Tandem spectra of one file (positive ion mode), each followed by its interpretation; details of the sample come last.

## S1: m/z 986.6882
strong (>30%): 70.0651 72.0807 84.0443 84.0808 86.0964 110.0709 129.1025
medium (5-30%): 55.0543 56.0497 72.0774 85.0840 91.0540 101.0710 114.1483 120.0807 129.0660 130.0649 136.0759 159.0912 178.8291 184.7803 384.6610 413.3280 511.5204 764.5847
By mass alone: 159.0912 C10H11N2+, 136.0759 C8H10NO+, 130.0649 C9H8N+, 129.1025 C6H13N2O+, 129.0660 C5H9N2O2+, 120.0807 C8H10N+, 110.0709 C5H8N3+, 101.0710 C4H9N2O+, 91.0540 C7H7+, 86.0964 C5H12N+, 84.0808 C5H10N+, 84.0443 C4H6NO+, 72.0807 C4H10N+, 70.0651 C4H8N+, 56.0497 C3H6N+, 55.0543 C4H7+. tR 5.2 min.

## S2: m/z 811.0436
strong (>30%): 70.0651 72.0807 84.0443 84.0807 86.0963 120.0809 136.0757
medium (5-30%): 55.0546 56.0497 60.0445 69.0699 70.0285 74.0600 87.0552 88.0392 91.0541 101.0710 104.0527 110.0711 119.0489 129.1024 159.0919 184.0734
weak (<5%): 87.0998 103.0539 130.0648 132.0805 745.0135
By mass alone: 159.0919 C10H11N2+, 136.0757 C8H10NO+, 129.1024 C6H13N2O+, 120.0809 C8H10N+, 110.0711 C5H8N3+, 101.0710 C4H9N2O+, 91.0541 C7H7+, 88.0392 C3H6NO2+, 87.0552 C3H7N2O+, 86.0963 C5H12N+, 84.0807 C5H10N+, 84.0443 C4H6NO+, 74.0600 C3H8NO+, 72.0807 C4H10N+, 70.0651 C4H8N+, 70.0285 C3H4NO+, 69.0699 C5H9+, 60.0445 C2H6NO+, 56.0497 C3H6N+, 55.0546 C4H7+. tR 5.2 min.

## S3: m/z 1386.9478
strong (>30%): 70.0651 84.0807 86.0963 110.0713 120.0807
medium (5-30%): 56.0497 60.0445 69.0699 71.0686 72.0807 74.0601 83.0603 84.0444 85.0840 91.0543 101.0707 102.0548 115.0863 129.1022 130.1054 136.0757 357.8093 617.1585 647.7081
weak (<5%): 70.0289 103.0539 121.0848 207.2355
By mass alone: 136.0757 C8H10NO+, 129.1022 C6H13N2O+, 120.0807 C8H10N+, 115.0863 C5H11N2O+, 110.0713 C5H8N3+, 102.0548 C4H8NO2+, 101.0707 C4H9N2O+, 91.0543 C7H7+, 86.0963 C5H12N+, 84.0807 C5H10N+, 84.0444 C4H6NO+, 83.0603 C4H7N2+, 74.0601 C3H8NO+, 72.0807 C4H10N+, 70.0651 C4H8N+, 69.0699 C5H9+, 60.0445 C2H6NO+, 56.0497 C3H6N+. tR 5.2 min.

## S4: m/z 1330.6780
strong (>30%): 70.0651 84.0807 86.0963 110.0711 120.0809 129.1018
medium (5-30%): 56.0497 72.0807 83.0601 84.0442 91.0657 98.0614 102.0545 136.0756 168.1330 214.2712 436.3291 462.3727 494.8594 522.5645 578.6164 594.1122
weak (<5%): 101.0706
By mass alone: 136.0756 C8H10NO+, 129.1018 C6H13N2O+, 120.0809 C8H10N+, 110.0711 C5H8N3+, 102.0545 C4H8NO2+, 86.0963 C5H12N+, 84.0807 C5H10N+, 84.0442 C4H6NO+, 83.0601 C4H7N2+, 72.0807 C4H10N+, 70.0651 C4H8N+, 56.0497 C3H6N+. tR 5.2 min.

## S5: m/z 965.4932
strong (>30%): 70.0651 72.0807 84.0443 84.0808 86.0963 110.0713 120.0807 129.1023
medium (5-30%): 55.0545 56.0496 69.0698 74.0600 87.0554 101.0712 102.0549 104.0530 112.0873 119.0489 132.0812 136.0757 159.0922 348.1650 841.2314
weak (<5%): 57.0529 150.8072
By mass alone: 136.0757 C8H10NO+, 132.0812 C9H10N+, 129.1023 C6H13N2O+, 120.0807 C8H10N+, 110.0713 C5H8N3+, 102.0549 C4H8NO2+, 101.0712 C4H9N2O+, 87.0554 C3H7N2O+, 86.0963 C5H12N+, 84.0808 C5H10N+, 84.0443 C4H6NO+, 74.0600 C3H8NO+, 72.0807 C4H10N+, 70.0651 C4H8N+, 69.0698 C5H9+, 56.0496 C3H6N+, 55.0545 C4H7+. tR 5.3 min.

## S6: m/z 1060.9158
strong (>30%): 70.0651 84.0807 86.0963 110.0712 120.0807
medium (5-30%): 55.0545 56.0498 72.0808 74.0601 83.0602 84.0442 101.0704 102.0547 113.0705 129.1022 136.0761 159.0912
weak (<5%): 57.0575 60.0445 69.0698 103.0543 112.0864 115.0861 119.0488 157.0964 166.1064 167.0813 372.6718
By mass alone: 159.0912 C10H11N2+, 136.0761 C8H10NO+, 129.1022 C6H13N2O+, 120.0807 C8H10N+, 113.0705 C5H9N2O+, 110.0712 C5H8N3+, 102.0547 C4H8NO2+, 101.0704 C4H9N2O+, 86.0963 C5H12N+, 84.0807 C5H10N+, 84.0442 C4H6NO+, 83.0602 C4H7N2+, 74.0601 C3H8NO+, 72.0808 C4H10N+, 70.0651 C4H8N+, 56.0498 C3H6N+, 55.0545 C4H7+. tR 5.3 min.

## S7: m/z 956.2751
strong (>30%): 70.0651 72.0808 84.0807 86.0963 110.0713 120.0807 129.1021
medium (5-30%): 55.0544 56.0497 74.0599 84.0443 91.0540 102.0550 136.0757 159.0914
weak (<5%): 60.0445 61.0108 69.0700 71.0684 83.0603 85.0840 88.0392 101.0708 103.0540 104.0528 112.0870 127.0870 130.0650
By mass alone: 159.0914 C10H11N2+, 136.0757 C8H10NO+, 129.1021 C6H13N2O+, 120.0807 C8H10N+, 110.0713 C5H8N3+, 102.0550 C4H8NO2+, 91.0540 C7H7+, 86.0963 C5H12N+, 84.0807 C5H10N+, 84.0443 C4H6NO+, 74.0599 C3H8NO+, 72.0808 C4H10N+, 70.0651 C4H8N+, 56.0497 C3H6N+, 55.0544 C4H7+. tR 5.3 min.

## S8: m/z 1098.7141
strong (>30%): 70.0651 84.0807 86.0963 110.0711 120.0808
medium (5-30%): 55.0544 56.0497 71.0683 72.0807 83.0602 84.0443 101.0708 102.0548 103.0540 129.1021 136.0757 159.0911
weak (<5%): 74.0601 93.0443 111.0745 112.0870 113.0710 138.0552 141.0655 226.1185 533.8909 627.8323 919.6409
By mass alone: 159.0911 C10H11N2+, 136.0757 C8H10NO+, 129.1021 C6H13N2O+, 120.0808 C8H10N+, 110.0711 C5H8N3+, 103.0540 C8H7+, 102.0548 C4H8NO2+, 101.0708 C4H9N2O+, 86.0963 C5H12N+, 84.0807 C5H10N+, 84.0443 C4H6NO+, 83.0602 C4H7N2+, 72.0807 C4H10N+, 70.0651 C4H8N+, 56.0497 C3H6N+, 55.0544 C4H7+. tR 5.3 min.

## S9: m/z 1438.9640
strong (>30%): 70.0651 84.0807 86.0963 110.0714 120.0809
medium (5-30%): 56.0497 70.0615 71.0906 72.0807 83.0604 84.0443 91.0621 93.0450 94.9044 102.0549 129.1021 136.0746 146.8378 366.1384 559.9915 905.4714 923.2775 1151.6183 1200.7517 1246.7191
By mass alone: 129.1021 C6H13N2O+, 120.0809 C8H10N+, 110.0714 C5H8N3+, 102.0549 C4H8NO2+, 93.0450 C5H5N2+, 86.0963 C5H12N+, 84.0807 C5H10N+, 84.0443 C4H6NO+, 83.0604 C4H7N2+, 72.0807 C4H10N+, 70.0651 C4H8N+, 56.0497 C3H6N+. tR 5.3 min.

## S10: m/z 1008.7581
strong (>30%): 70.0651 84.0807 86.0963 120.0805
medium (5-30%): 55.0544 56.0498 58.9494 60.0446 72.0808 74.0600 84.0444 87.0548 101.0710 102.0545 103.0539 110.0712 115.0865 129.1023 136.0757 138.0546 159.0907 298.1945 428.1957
By mass alone: 138.0546 C7H8NO2+, 136.0757 C8H10NO+, 129.1023 C6H13N2O+, 120.0805 C8H10N+, 115.0865 C5H11N2O+, 110.0712 C5H8N3+, 103.0539 C8H7+, 102.0545 C4H8NO2+, 101.0710 C4H9N2O+, 87.0548 C3H7N2O+, 86.0963 C5H12N+, 84.0807 C5H10N+, 84.0444 C4H6NO+, 74.0600 C3H8NO+, 72.0808 C4H10N+, 70.0651 C4H8N+, 60.0446 C2H6NO+, 56.0498 C3H6N+, 55.0544 C4H7+. tR 5.3 min.

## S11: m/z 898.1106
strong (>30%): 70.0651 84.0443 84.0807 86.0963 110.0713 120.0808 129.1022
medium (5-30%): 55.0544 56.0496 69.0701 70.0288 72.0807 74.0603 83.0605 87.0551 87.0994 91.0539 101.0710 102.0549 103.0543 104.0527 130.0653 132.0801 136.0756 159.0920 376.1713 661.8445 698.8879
By mass alone: 159.0920 C10H11N2+, 136.0756 C8H10NO+, 132.0801 C9H10N+, 130.0653 C9H8N+, 129.1022 C6H13N2O+, 120.0808 C8H10N+, 110.0713 C5H8N3+, 103.0543 C8H7+, 102.0549 C4H8NO2+, 101.0710 C4H9N2O+, 91.0539 C7H7+, 87.0551 C3H7N2O+, 86.0963 C5H12N+, 84.0807 C5H10N+, 84.0443 C4H6NO+, 83.0605 C4H7N2+, 74.0603 C3H8NO+, 72.0807 C4H10N+, 70.0651 C4H8N+, 70.0288 C3H4NO+, 69.0701 C5H9+, 56.0496 C3H6N+, 55.0544 C4H7+. tR 5.4 min.

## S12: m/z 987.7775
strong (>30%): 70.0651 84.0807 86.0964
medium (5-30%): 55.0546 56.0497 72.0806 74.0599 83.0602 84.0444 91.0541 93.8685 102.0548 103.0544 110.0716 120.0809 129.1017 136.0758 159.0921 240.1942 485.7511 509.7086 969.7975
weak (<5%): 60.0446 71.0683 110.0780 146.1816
By mass alone: 136.0758 C8H10NO+, 129.1017 C6H13N2O+, 120.0809 C8H10N+, 103.0544 C8H7+, 102.0548 C4H8NO2+, 91.0541 C7H7+, 86.0964 C5H12N+, 84.0807 C5H10N+, 84.0444 C4H6NO+, 83.0602 C4H7N2+, 74.0599 C3H8NO+, 72.0806 C4H10N+, 70.0651 C4H8N+, 56.0497 C3H6N+, 55.0546 C4H7+. tR 5.4 min.

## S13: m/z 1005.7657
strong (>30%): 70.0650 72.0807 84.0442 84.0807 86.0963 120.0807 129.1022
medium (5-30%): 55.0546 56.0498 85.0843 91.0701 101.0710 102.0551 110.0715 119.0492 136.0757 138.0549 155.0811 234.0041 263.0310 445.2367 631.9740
By mass alone: 155.0811 C7H11N2O2+, 138.0549 C7H8NO2+, 136.0757 C8H10NO+, 129.1022 C6H13N2O+, 120.0807 C8H10N+, 110.0715 C5H8N3+, 102.0551 C4H8NO2+, 101.0710 C4H9N2O+, 86.0963 C5H12N+, 84.0807 C5H10N+, 84.0442 C4H6NO+, 72.0807 C4H10N+, 70.0650 C4H8N+, 56.0498 C3H6N+, 55.0546 C4H7+. tR 5.4 min.

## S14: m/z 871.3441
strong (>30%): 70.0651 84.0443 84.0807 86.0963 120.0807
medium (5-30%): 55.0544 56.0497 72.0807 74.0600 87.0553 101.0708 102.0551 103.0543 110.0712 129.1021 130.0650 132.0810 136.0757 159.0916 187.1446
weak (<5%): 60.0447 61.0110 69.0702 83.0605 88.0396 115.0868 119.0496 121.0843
By mass alone: 159.0916 C10H11N2+, 136.0757 C8H10NO+, 132.0810 C9H10N+, 130.0650 C9H8N+, 129.1021 C6H13N2O+, 120.0807 C8H10N+, 110.0712 C5H8N3+, 103.0543 C8H7+, 102.0551 C4H8NO2+, 101.0708 C4H9N2O+, 87.0553 C3H7N2O+, 86.0963 C5H12N+, 84.0807 C5H10N+, 84.0443 C4H6NO+, 74.0600 C3H8NO+, 72.0807 C4H10N+, 70.0651 C4H8N+, 56.0497 C3H6N+, 55.0544 C4H7+. tR 5.4 min.

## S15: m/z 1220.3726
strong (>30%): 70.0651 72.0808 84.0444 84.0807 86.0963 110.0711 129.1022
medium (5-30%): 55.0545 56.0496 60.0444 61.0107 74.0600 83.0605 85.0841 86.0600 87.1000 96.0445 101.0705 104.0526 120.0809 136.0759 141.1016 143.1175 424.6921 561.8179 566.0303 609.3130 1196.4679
By mass alone: 143.1175 C7H15N2O+, 136.0759 C8H10NO+, 129.1022 C6H13N2O+, 120.0809 C8H10N+, 110.0711 C5H8N3+, 101.0705 C4H9N2O+, 96.0445 C5H6NO+, 86.0963 C5H12N+, 86.0600 C4H8NO+, 84.0807 C5H10N+, 84.0444 C4H6NO+, 83.0605 C4H7N2+, 74.0600 C3H8NO+, 72.0808 C4H10N+, 70.0651 C4H8N+, 60.0444 C2H6NO+, 56.0496 C3H6N+, 55.0545 C4H7+. tR 5.5 min.

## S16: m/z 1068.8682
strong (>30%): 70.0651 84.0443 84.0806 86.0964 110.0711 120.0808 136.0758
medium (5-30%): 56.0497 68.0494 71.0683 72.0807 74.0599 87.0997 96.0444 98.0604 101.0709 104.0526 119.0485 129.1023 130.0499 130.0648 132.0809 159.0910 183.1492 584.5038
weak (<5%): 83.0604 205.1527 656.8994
By mass alone: 159.0910 C10H11N2+, 136.0758 C8H10NO+, 132.0809 C9H10N+, 130.0648 C9H8N+, 130.0499 C5H8NO3+, 129.1023 C6H13N2O+, 120.0808 C8H10N+, 110.0711 C5H8N3+, 101.0709 C4H9N2O+, 98.0604 C5H8NO+, 96.0444 C5H6NO+, 86.0964 C5H12N+, 84.0806 C5H10N+, 84.0443 C4H6NO+, 74.0599 C3H8NO+, 72.0807 C4H10N+, 70.0651 C4H8N+, 68.0494 C4H6N+, 56.0497 C3H6N+. tR 5.5 min.

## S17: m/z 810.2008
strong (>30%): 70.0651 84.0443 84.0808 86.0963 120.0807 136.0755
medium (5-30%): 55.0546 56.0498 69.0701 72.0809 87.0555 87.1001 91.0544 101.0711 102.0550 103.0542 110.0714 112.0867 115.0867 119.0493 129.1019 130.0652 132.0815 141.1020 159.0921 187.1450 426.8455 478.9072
By mass alone: 159.0921 C10H11N2+, 141.1020 C7H13N2O+, 136.0755 C8H10NO+, 130.0652 C9H8N+, 129.1019 C6H13N2O+, 120.0807 C8H10N+, 115.0867 C5H11N2O+, 112.0867 C5H10N3+, 110.0714 C5H8N3+, 103.0542 C8H7+, 102.0550 C4H8NO2+, 101.0711 C4H9N2O+, 91.0544 C7H7+, 87.0555 C3H7N2O+, 86.0963 C5H12N+, 84.0808 C5H10N+, 84.0443 C4H6NO+, 72.0809 C4H10N+, 70.0651 C4H8N+, 69.0701 C5H9+, 56.0498 C3H6N+, 55.0546 C4H7+. tR 5.6 min.

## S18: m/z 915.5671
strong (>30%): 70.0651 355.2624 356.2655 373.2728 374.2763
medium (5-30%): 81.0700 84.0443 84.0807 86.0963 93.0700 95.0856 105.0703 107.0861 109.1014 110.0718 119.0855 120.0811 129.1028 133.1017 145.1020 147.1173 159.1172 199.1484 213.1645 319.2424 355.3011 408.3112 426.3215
By mass alone: 159.1172 C12H15+, 147.1173 C11H15+, 120.0811 C8H10N+, 119.0855 C9H11+, 109.1014 C8H13+, 105.0703 C8H9+, 95.0856 C7H11+, 93.0700 C7H9+, 86.0963 C5H12N+, 84.0807 C5H10N+, 84.0443 C4H6NO+, 81.0700 C6H9+, 70.0651 C4H8N+. tR 6.2 min.

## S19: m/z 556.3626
strong (>30%): 120.0807 [C8H10N+ phenylalanine immonium] 166.0861 [C9H12NO2+ (*NC(Cc1ccccc1)C(=O)O)] 337.2498 502.3336
medium (5-30%): 64.9899 81.0697 [C6H9+] 93.0701 [C7H9+ (*Cc1ccccc1)] 95.0854 [C7H11+] 105.0698 [C8H9+] 107.0859 [C8H11+] 119.0856 [C9H11+] 121.1011 [C9H13+] 131.0851 [C10H11+] 143.0856 [C11H11+] 155.0101 183.1162 [C14H15+] 209.1322 [C16H17+] 227.1433 [C16H19O+] 248.1288 [C14H18NO3+ (*C(C)CCC(=O)NC(Cc1ccccc1)C(=O)O)] 319.2421 [C24H31+] 341.8135 520.3368 534.1351
weak (<5%): 60.0830 77.9991
Likely Phe-CA, CC(CCC(=O)NC(Cc1ccccc1)C(=O)O)C1CCC2C3C(O)CC4CC(O)CCC4(C)C3CC(O)C12C (C33H49NO6, [M+H]+). Class: Steroids and steroid derivatives. (p = 0.78). tR 6.5 min.
Chance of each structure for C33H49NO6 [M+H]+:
  Phe-CA, CC(CCC(=O)NC(Cc1ccccc1)C(=O)O)C1CCC2C3C(O)CC4CC(O)CCC4(C)C3CC(O)C12C, p=0.78
  not listed, p=0.22

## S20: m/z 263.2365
strong (>30%): 67.0542 [C5H7+] 81.0697 [C6H9+] 95.0854 [C7H11+] 245.2255 [C18H29+ (loss of H2O)] 263.2370 [C18H31O+ precursor]
medium (5-30%): 55.0545 [C4H7+] 57.0700 [C4H9+] 79.0540 [C6H7+] 93.0699 [C7H9+] 107.0853 [C8H11+] 109.1009 [C8H13+] 119.0855 [C9H11+] 123.1163 [C9H15+] 133.1006 [C10H13+] 147.1163 [C11H15+] 149.1318 [C11H17+] 175.1486 [C13H19+ (loss of C5H12O)] 199.9938
Composition C18H31O+; not identified further. Class: Fatty Acyls. (p = 1.00). tR 8.7 min.

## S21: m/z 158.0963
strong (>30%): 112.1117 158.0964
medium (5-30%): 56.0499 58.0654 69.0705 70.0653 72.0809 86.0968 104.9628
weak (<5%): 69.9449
By mass alone: 58.0654 C3H8N+, 56.0499 C3H6N+. tR 9.2 min.

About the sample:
Organism or sample type: Mus musculus
Instrument: Q Exactive
Preparation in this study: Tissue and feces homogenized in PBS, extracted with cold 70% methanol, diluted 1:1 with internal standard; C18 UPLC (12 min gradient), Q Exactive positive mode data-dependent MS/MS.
Material: ileum
Extract: 70% methanol
Project: BAAT knockout mouse metabolome
Accession: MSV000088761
